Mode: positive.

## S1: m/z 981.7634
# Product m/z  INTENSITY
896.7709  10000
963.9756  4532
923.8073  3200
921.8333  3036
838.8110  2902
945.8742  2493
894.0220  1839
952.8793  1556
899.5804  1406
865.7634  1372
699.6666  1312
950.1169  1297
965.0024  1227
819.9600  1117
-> Best ion formula, uncertain: C63H101N2O6+. This ion alone may not settle the call. Elutes at 1543 s.

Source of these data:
Source: Homo sapiens
MS platform: LTQ Velos ETD
Sample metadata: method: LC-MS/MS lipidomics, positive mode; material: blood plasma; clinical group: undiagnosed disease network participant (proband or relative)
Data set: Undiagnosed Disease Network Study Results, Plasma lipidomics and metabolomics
